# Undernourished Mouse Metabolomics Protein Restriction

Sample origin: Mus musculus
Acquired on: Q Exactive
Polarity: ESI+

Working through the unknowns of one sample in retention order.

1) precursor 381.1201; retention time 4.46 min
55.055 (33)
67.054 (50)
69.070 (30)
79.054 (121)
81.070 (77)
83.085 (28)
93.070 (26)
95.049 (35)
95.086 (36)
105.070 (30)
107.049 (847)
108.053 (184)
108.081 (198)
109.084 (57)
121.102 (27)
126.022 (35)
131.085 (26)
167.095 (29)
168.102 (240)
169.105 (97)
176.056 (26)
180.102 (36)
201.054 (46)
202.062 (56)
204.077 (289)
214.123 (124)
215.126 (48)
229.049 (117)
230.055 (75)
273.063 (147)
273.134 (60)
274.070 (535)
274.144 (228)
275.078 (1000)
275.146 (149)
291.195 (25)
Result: Tentative composition C19H17N4O5+. Confidence 0.53.
Peaks: 67.054: C5H7+ | 79.054: C6H7+ | 81.070: C6H9+ | 107.049: C7H7O+ | 108.081: C7H10N+ | 202.062: C10H8N3O2+ | 204.077: C10H10N3O2+ | 229.049: C13H9O4+ | 273.063: C12H9N4O4+ | 274.070: C12H10N4O4+• | 275.078: C12H11N4O4+

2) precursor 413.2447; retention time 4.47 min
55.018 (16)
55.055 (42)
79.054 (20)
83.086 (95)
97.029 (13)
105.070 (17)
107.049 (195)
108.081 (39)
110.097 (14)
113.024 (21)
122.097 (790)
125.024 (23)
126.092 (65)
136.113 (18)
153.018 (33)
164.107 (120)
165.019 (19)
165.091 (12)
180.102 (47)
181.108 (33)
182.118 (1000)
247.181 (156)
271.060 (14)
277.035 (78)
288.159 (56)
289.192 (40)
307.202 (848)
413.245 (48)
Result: Tentative composition C24H33N2O4+. Confidence 0.79.
Peaks: 55.055: C4H7+ | 83.086: C6H11+ | 107.049: C7H7O+ | 122.097: C8H12N+ | 126.092: C7H12NO+ | 164.107: C10H14NO+ | 180.102: C10H14NO2+ | 182.118: C10H16NO2+ | 247.181: C15H23N2O+ | 288.159: C17H22NO3+ | 307.202: C17H27N2O3+ | 413.245: precursor

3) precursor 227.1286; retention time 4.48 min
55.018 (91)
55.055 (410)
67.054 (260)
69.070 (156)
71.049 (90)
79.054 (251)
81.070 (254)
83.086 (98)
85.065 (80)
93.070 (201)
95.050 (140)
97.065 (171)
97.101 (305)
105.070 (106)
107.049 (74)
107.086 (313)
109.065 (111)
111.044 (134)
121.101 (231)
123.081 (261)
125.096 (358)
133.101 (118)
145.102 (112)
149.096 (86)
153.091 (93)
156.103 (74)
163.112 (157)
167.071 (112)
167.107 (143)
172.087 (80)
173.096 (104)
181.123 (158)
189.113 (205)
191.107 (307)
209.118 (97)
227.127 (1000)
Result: Neutral losses: 2 H2O to 191.107, CH2O2 to 181.123, CH2O2 + H2O to 163.112, C6H10O4 to 81.070. Low-mass fragments fit 172.087 C10H10N3+, 156.103 C8H14NO2+, 149.096 C10H13O+, 133.101 C10H13+, 125.096 C8H13O+, 123.081 C8H11O+, 121.101 C9H13+, 109.065 C7H9O+, 107.086 C8H11+, 107.049 C7H7O+, 105.070 C8H9+, 97.101 C7H13+, 97.065 C6H9O+, 95.050 C6H7O+, 93.070 C7H9+, 83.086 C6H11+, 81.070 C6H9+, 79.054 C6H7+, 71.049 C4H7O+, 69.070 C5H9+, 67.054 C5H7+, 55.055 C4H7+, 55.018 C3H3O+.

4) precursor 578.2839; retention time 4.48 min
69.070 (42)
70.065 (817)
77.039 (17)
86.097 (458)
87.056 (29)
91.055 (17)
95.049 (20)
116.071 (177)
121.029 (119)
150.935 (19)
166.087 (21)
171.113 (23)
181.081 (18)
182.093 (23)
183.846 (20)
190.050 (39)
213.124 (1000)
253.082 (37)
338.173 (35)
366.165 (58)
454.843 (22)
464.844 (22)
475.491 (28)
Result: Tentative composition C27H40N5O9+. Confidence 0.66.
Peaks: 69.070: C5H9+ | 70.065: C4H8N+ | 86.097: C5H12N+ | 116.071: C5H10NO2+ | 121.029: C7H5O2+ | 213.124: C10H17N2O3+

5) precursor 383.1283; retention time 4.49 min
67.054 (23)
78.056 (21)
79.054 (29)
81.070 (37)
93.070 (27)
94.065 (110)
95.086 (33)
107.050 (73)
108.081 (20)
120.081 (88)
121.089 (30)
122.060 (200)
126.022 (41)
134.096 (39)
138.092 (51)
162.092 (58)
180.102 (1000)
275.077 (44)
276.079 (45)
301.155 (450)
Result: Formula candidates: C17H23N2O6S+ 0.70. Top candidate: [M+H]+ of C17H22N2O6S. Assuming C17H23N2O6S+: fragment formulas: 301.155 C17H21N2O3+, 180.102 C10H14NO2+, 162.092 C10H12NO+, 138.092 C8H12NO+, 126.022 C2H8NO3S+, 122.060 C7H8NO+, 120.081 C8H10N+, 107.050 C7H7O+, 94.065 C6H8N+.

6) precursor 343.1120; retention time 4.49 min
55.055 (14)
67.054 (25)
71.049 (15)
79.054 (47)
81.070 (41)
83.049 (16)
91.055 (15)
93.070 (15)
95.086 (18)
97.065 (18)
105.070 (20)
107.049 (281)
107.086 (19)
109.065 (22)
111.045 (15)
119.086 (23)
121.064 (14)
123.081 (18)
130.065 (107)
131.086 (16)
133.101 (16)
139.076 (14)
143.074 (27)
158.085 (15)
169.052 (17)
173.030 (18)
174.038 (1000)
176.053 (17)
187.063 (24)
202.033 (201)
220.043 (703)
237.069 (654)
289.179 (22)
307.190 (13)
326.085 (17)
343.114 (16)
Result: Tentative composition C18H19N2O3S+. Confidence 0.55.
Peaks: 79.054: C6H7+ | 81.070: C6H9+ | 107.049: C7H7O+ | 130.065: C9H8N+ | 174.038: C10H8NS+ | 202.033: C11H8NOS+ | 220.043: C11H10NO2S+ | 237.069: C11H13N2O2S+ | 343.114: precursor

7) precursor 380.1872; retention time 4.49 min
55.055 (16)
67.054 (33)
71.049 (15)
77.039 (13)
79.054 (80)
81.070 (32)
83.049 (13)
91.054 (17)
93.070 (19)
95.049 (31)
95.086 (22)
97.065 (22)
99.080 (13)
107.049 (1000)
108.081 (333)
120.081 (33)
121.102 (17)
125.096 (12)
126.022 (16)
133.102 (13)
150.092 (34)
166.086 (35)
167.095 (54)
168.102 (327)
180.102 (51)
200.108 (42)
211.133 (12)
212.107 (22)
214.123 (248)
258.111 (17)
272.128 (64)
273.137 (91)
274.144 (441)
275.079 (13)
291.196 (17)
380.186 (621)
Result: Formula candidates: C23H26NO4+ 0.86. Top candidate: [M+H]+ of C23H25NO4. Assuming C23H26NO4+: main product ions: 274.144 C16H20NO3+, 272.128 C16H18NO3+, 214.123 C14H16NO+, 200.108 C13H14NO+, 180.102 C10H14NO2+, 168.102 C9H14NO2+, 108.081 C7H10N+, 107.049 C7H7O+, 79.054 C6H7+.

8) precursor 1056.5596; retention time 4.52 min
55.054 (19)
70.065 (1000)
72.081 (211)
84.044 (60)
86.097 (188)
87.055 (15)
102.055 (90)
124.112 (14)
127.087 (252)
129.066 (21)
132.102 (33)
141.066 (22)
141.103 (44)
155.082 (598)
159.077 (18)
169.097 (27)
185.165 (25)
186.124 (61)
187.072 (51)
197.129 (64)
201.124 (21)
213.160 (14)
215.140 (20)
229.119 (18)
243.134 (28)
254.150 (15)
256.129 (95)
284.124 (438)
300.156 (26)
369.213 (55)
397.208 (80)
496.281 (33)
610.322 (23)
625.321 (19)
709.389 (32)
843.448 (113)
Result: Tentative composition C46H78N11O17+. Confidence 0.60.
Peaks: 70.065: C4H8N+ | 72.081: C4H10N+ | 84.044: C4H6NO+ | 86.097: C5H12N+ | 102.055: C4H8NO2+ | 127.087: C6H11N2O+ | 141.103: C7H13N2O+ | 155.082: C7H11N2O2+ | 186.124: C8H16N3O2+ | 187.072: C7H11N2O4+ | 197.129: C10H17N2O2+ | 256.129: C11H18N3O4+ | 284.124: C12H18N3O5+

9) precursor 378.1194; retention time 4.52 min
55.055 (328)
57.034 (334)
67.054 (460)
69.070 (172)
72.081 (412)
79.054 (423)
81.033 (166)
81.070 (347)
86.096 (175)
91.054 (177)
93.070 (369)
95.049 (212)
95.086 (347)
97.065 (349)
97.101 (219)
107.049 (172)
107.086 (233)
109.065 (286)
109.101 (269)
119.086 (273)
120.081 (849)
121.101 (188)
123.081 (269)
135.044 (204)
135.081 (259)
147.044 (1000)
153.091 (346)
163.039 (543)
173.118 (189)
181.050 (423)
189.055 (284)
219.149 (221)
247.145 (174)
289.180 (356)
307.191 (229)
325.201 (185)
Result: Tentative composition C18H20NO8+. Confidence 0.89.
Peaks: 55.055: C4H7+ | 57.034: C3H5O+ | 67.054: C5H7+ | 69.070: C5H9+ | 79.054: C6H7+ | 81.033: C5H5O+ | 81.070: C6H9+ | 91.054: C7H7+ | 93.070: C7H9+ | 95.049: C6H7O+ | 95.086: C7H11+ | 97.065: C6H9O+ | 97.101: C7H13+ | 107.049: C7H7O+ | 107.086: C8H11+ | 109.065: C7H9O+ | 109.101: C8H13+ | 119.086: C9H11+ | 121.101: C9H13+ | 123.081: C8H11O+ | 135.044: C8H7O2+ | 135.081: C9H11O+ | 147.044: C9H7O2+ | 153.091: C9H13O2+ | 163.039: C9H7O3+ | 181.050: C9H9O4+ | 189.055: C11H9O3+

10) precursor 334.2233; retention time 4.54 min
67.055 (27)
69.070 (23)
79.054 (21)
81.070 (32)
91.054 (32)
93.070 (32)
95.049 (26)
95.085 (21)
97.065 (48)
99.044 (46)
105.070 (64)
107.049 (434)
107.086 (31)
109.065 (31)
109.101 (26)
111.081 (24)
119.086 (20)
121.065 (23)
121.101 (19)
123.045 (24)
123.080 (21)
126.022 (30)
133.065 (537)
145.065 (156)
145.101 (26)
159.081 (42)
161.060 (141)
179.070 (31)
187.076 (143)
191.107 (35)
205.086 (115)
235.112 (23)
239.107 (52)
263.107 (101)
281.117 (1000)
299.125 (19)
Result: Tentative composition C16H32NO6+. The call may need more than this one scan. Some main peaks are unassigned, so the spectrum may be mixed.

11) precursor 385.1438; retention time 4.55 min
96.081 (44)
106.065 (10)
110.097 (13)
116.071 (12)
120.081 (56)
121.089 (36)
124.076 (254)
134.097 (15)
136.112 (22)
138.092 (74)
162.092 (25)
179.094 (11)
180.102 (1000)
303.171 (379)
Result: Formula candidates: C17H25N2O6S+ 0.71. Top candidate: [M+H]+ of C17H24N2O6S. Assuming C17H25N2O6S+: fragments: 303.171 C17H23N2O3+, 180.102 C10H14NO2+, 138.092 C8H12NO+, 124.076 C7H10NO+, 120.081 C8H10N+, 96.081 C6H10N+.

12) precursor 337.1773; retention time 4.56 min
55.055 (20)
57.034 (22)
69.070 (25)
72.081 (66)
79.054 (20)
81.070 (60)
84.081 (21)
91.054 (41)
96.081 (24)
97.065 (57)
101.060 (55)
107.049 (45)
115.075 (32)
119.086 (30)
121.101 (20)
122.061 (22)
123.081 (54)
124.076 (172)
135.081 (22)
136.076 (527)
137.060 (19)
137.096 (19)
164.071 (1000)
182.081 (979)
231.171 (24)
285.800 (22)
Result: Tentative composition C17H25N2O5+. A better scan would help confirm this. Confidence 0.72.
Peaks: 72.081: C4H10N+ | 81.070: C6H9+ | 91.054: C7H7+ | 97.065: C6H9O+ | 101.060: C5H9O2+ | 107.049: C7H7O+ | 123.081: C8H11O+ | 124.076: C7H10NO+ | 136.076: C8H10NO+ | 164.071: C9H10NO2+ | 182.081: C9H12NO3+

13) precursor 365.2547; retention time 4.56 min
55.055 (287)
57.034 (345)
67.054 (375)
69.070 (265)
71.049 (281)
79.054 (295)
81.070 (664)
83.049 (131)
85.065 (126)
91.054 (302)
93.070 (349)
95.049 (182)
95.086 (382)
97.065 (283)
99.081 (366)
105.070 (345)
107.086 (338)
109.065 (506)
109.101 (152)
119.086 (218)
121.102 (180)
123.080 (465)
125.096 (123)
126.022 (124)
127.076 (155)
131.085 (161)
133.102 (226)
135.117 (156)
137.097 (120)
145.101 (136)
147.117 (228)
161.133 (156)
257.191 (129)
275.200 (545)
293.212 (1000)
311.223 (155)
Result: Likely formula C18H36O7 ([M+H]+, ion C18H37O7+). Confidence 0.73.
Peaks: 55.055: C4H7+ | 57.034: C3H5O+ | 67.054: C5H7+ | 69.070: C5H9+ | 71.049: C4H7O+ | 79.054: C6H7+ | 81.070: C6H9+ | 83.049: C5H7O+ | 85.065: C5H9O+ | 91.054: C7H7+ | 93.070: C7H9+ | 95.049: C6H7O+ | 95.086: C7H11+ | 97.065: C6H9O+ | 99.081: C6H11O+ | 105.070: C8H9+ | 107.086: C8H11+ | 109.065: C7H9O+ | 109.101: C8H13+ | 119.086: C9H11+ | 121.102: C9H13+ | 123.080: C8H11O+ | 125.096: C8H13O+ | 127.076: C7H11O2+ | 131.085: C10H11+ | 133.102: C10H13+ | 135.117: C10H15+ | 137.097: C9H13O+ | 145.101: C11H13+ | 147.117: C11H15+ | 161.133: C12H17+ | 275.200: C18H27O2+ (loss of H10O5) | 293.212: C18H29O3+ (loss of H8O4) | 311.223: C18H31O4+ (loss of 3 H2O)

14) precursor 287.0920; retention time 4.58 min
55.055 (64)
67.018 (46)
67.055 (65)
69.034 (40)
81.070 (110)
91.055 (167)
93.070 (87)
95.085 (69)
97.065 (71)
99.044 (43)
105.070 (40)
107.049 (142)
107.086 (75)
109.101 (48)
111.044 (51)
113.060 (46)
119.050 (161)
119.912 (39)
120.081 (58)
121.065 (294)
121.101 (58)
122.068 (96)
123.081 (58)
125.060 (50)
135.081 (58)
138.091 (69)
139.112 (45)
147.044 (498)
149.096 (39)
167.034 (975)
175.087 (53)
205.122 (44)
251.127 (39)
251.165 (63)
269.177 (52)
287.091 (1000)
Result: [M+H]+ of C16H14O5; probably Sakuranetin, COc1cc(O)c2c(c1)OC(c1ccc(O)cc1)CC2=O or a near isomer. Confidence 0.83.
Chance of each structure for C16H14O5 [M+H]+: Sakuranetin, COc1cc(O)c2c(c1)OC(c1ccc(O)cc1)CC2=O: 0.48 | Poriol, Cc1c(O)cc2c(c1O)C(=O)CC(c1ccc(O)cc1)O2: 0.10 | 5,7,4'-trihydroxy-8-methylflavanone, Cc1c(O)cc(O)c2c1OC(c1ccc(O)cc1)CC2=O: 0.06 | COc1cc(O)cc2c1C(=O)CC(c1ccc(O)cc1)O2: 0.03 | something else: 0.33
Peaks: 55.055: C4H7+ | 67.018: C4H3O+ | 67.055: C5H7+ | 69.034: C4H5O+ | 81.070: C6H9+ | 91.055: C7H7+ | 93.070: C7H9+ | 97.065: C6H9O+ | 99.044: C5H7O2+ | 105.070: C8H9+ | 107.049: C7H7O+ | 107.086: C8H11+ | 111.044: C6H7O2+ | 113.060: C6H9O2+ | 119.050: C8H7O+ | 121.065: C8H9O+ | 123.081: C8H11O+ | 125.060: C7H9O2+ | 135.081: C9H11O+ | 147.044: C9H7O2+ | 167.034: C8H7O4+ | 287.091: precursor

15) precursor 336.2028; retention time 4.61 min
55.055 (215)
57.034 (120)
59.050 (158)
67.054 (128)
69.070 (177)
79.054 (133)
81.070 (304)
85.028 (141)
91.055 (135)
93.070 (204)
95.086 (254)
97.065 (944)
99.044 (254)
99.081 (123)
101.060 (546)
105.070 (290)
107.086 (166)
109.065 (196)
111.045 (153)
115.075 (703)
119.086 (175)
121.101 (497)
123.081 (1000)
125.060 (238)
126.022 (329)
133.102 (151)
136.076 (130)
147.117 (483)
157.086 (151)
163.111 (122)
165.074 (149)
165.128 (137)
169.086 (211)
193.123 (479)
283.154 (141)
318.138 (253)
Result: Likely formula C15H26O7 ([M+NH4]+, ion C15H30NO7+). A better scan would help confirm this. Confidence 0.83.
Peaks: 55.055: C4H7+ | 57.034: C3H5O+ | 59.050: C3H7O+ | 67.054: C5H7+ | 69.070: C5H9+ | 79.054: C6H7+ | 81.070: C6H9+ | 85.028: C4H5O2+ | 91.055: C7H7+ | 93.070: C7H9+ | 95.086: C7H11+ | 97.065: C6H9O+ | 99.044: C5H7O2+ | 99.081: C6H11O+ | 101.060: C5H9O2+ | 105.070: C8H9+ | 107.086: C8H11+ | 109.065: C7H9O+ | 111.045: C6H7O2+ | 115.075: C6H11O2+ | 119.086: C9H11+ | 121.101: C9H13+ | 123.081: C8H11O+ | 125.060: C7H9O2+ | 133.102: C10H13+ | 147.117: C11H15+ | 157.086: C8H13O3+ | 163.111: C11H15O+ | 165.128: C11H17O+ | 169.086: C9H13O3+ | 193.123: C12H17O2+ | 283.154: C15H23O5+ (loss of 2 H2O + NH3)

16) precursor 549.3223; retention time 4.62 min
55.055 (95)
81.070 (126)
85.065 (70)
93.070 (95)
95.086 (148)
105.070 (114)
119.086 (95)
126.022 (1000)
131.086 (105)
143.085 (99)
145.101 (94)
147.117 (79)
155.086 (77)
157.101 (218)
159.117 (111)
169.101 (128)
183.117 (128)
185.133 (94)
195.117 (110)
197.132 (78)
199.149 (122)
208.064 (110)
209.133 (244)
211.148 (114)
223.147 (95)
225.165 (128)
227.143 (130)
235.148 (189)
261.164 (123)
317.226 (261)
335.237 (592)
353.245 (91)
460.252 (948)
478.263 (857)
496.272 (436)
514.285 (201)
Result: Likely formula C26H45NO8S ([M+NH4]+, ion C26H49N2O8S+). A better scan would help confirm this. Confidence 0.79.
Peaks: 55.055: C4H7+ | 81.070: C6H9+ | 85.065: C5H9O+ | 93.070: C7H9+ | 95.086: C7H11+ | 105.070: C8H9+ | 119.086: C9H11+ | 126.022: C2H8NO3S+ | 131.086: C10H11+ | 143.085: C11H11+ | 145.101: C11H13+ | 147.117: C11H15+ | 155.086: C12H11+ | 157.101: C12H13+ | 159.117: C12H15+ | 169.101: C13H13+ | 183.117: C14H15+ | 185.133: C14H17+ | 197.132: C15H17+ | 199.149: C15H19+ | 208.064: C7H14NO4S+ | 211.148: C16H19+ | 225.165: C17H21+ | 227.143: C16H19O+ | 317.226: C16H33N2O2S+ | 353.245: C19H33N2O4+ | 460.252: C26H38NO4S+ (loss of H11NO4) | 478.263: C26H40NO5S+ (loss of H9NO3) | 496.272: C26H42NO6S+ (loss of 2 H2O + NH3) | 514.285: C26H44NO7S+ (loss of H2O + NH3)
